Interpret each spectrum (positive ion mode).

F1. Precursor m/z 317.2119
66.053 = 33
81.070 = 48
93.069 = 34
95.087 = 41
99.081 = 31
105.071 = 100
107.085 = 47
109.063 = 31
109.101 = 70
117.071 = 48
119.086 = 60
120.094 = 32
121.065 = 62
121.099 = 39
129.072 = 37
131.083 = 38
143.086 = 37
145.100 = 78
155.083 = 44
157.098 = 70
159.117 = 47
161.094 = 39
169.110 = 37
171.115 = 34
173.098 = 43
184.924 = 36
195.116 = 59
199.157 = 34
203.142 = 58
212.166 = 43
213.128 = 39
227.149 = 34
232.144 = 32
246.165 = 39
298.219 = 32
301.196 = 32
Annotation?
Likely formula C20H28O3 ([M+H]+, ion C20H29O3+). It comes off at 7.3 min.

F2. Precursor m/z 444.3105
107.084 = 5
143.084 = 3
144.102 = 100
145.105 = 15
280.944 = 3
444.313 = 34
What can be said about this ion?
Likely formula C27H41NO4 ([M+H]+, ion C27H42NO4+). It comes off at 7.3 min.
Peak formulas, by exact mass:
144.102 C7H14NO2+
444.313 precursor

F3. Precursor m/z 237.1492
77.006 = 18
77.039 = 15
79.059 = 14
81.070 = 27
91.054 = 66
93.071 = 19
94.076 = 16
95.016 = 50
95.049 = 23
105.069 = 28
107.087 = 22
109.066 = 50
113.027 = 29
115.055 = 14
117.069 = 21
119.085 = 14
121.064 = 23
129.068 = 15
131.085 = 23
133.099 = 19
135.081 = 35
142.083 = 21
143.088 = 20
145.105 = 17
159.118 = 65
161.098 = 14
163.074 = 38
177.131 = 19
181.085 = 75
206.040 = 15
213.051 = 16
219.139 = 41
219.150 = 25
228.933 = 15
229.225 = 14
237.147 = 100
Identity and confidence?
Precursor loses H2O to 219.139. Tentative formulas, best first: C14H21O3+, score 0.51. Under C14H21O3+: main product ions: 181.085 C10H13O3+, 159.118 C12H15+, 135.081 C9H11O+, 131.085 C10H11+, 121.064 C8H9O+, 119.085 C9H11+, 115.055 C9H7+, 105.069 C8H9+, 95.049 C6H7O+, 91.054 C7H7+, 81.070 C6H9+, 77.039 C6H5+. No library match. It comes off at 7.3 min.

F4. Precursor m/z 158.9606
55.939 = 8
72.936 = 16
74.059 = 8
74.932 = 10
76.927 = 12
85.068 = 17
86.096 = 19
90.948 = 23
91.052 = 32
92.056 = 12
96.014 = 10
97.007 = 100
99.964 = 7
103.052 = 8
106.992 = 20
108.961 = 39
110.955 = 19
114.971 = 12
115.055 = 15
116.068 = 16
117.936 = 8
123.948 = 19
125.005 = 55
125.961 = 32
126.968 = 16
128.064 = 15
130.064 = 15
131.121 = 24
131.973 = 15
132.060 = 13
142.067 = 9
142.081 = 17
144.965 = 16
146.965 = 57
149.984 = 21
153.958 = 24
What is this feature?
Reads as inorganic or metal-containing ion. This scan alone may not settle the call. It comes off at 7.3 min.

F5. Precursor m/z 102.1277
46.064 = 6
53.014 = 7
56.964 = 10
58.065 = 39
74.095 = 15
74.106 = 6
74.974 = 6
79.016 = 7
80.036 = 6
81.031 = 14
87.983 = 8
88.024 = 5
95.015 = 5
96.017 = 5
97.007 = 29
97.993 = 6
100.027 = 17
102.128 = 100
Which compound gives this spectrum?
Likely formula C6H15N ([M+H]+, ion C6H16N+). It comes off at 7.3 min.

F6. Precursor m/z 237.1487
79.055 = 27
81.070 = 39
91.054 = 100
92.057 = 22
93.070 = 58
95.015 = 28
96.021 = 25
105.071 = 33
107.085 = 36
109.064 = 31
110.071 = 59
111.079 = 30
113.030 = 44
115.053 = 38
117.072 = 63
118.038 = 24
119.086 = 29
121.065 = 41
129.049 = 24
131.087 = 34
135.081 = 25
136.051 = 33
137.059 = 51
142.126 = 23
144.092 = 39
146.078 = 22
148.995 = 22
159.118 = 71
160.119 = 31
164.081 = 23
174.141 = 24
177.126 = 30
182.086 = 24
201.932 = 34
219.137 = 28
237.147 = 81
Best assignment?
Fragments with one fitting formula: 159.118 C12H15+, 121.065 C8H9O+, 107.085 C8H11+, 93.070 C7H9+, 91.054 C7H7+, 81.070 C6H9+. Commonly read as 91.054 (benzyl or tropylium), though other structures fit. Formula: undetermined. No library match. It comes off at 7.3 min.

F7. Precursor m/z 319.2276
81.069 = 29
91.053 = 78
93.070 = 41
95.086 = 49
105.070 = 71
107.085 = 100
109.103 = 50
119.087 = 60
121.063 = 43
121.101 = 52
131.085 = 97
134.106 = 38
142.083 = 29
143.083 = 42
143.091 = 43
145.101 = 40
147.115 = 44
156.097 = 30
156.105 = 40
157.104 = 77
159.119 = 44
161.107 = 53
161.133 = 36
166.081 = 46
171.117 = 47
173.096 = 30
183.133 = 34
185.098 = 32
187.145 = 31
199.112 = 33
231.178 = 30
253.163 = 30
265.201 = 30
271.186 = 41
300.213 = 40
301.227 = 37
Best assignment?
The ion is C20H31O3+. Much of the strong signal is not assigned to this ion. It comes off at 7.4 min.

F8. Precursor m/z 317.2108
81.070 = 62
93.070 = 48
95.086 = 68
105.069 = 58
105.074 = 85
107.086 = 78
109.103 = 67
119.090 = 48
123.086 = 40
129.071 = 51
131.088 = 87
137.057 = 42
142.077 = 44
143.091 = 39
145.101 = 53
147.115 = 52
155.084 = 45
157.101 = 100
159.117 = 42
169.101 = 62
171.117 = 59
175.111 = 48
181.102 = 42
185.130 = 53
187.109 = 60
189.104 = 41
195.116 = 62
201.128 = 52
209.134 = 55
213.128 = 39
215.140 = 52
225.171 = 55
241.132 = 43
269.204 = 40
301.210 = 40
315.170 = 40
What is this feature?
The ion is C20H29O3+. It comes off at 7.4 min.

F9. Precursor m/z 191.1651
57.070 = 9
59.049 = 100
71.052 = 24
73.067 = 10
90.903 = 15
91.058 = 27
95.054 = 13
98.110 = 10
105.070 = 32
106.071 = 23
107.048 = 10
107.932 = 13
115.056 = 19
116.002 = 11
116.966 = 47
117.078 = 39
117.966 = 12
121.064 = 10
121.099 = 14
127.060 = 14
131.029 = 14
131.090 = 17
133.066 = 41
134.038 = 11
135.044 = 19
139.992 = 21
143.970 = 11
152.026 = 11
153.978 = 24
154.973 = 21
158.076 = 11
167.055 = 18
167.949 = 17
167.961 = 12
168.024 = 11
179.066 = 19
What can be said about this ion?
Tentative composition C10H23O3+. This scan alone may not settle the call. Much of the strong signal is not assigned to this ion. It comes off at 7.4 min.

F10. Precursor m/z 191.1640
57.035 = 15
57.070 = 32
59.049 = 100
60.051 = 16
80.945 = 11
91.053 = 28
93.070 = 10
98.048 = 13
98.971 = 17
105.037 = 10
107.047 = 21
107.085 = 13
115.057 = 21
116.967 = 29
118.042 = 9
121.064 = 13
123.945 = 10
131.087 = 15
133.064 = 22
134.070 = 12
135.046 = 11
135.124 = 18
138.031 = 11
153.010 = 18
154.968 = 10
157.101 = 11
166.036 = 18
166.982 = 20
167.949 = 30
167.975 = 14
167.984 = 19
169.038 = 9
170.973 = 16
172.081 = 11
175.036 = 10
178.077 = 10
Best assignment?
Likely formula C10H22O3 ([M+H]+, ion C10H23O3+). Much of the strong signal is not assigned to this ion. It comes off at 7.4 min.

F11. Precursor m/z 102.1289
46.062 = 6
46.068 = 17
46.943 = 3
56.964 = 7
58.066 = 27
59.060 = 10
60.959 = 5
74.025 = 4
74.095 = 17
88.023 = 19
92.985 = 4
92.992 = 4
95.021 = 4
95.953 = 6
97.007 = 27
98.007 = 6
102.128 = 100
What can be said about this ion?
Precursor loses C4H8 to 46.068. Formula: undetermined. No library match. It comes off at 7.4 min.

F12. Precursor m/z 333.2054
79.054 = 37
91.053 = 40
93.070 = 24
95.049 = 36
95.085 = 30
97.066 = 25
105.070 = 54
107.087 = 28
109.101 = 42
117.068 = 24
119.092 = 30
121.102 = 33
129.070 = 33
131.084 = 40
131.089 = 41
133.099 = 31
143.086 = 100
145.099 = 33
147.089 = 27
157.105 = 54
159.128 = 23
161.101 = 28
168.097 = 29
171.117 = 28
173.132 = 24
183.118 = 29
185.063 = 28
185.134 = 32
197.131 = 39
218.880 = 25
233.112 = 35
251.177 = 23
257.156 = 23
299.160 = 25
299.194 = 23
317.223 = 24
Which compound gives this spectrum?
Likely formula C20H28O4 ([M+H]+, ion C20H29O4+). It comes off at 7.4 min.

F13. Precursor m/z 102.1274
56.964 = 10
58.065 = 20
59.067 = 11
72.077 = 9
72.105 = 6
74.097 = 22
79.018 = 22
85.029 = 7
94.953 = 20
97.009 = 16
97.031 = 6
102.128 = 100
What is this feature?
Likely formula C6H15N ([M+H]+, ion C6H16N+). It comes off at 7.4 min.

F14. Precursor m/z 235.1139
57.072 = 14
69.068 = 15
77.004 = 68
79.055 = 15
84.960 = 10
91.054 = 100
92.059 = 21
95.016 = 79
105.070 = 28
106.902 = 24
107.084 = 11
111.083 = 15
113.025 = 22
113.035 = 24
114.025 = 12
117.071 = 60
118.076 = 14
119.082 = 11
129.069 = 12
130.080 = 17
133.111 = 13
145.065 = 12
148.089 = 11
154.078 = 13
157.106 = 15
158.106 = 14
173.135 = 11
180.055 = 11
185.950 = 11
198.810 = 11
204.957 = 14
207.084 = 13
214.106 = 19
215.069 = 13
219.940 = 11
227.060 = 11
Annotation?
Precursor loses C2H4 to 207.084. Fragments with one fitting formula: 117.071 C9H9+, 105.070 C8H9+, 91.054 C7H7+, 79.055 C6H7+. Commonly read as 91.054 (benzyl or tropylium), though other structures fit. Formula: undetermined. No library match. It comes off at 7.4 min.

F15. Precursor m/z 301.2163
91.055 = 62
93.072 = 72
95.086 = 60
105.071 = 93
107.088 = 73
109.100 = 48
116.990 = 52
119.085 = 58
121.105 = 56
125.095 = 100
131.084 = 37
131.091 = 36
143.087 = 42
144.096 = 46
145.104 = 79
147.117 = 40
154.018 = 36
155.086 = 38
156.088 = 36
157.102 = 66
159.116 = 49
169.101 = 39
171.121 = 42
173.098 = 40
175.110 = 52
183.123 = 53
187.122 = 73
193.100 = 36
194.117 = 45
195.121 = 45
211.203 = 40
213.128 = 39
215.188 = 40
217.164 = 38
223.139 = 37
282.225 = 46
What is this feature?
The ion is C20H29O2+. It comes off at 7.5 min.

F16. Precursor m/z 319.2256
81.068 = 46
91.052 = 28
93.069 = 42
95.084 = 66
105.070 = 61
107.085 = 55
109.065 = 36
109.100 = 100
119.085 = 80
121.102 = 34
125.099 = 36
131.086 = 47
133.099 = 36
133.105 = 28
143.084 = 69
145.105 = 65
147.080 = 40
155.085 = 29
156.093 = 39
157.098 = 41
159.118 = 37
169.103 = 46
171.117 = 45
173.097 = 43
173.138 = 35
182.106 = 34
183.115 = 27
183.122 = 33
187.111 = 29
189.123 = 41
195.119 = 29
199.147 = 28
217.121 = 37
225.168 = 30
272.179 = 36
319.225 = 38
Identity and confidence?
Likely formula C20H30O3 ([M+H]+, ion C20H31O3+). It comes off at 7.5 min.

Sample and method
Sample origin: Dictyotales
Mass spectrometer: UHPLC-ESI-MS qTof
Preparation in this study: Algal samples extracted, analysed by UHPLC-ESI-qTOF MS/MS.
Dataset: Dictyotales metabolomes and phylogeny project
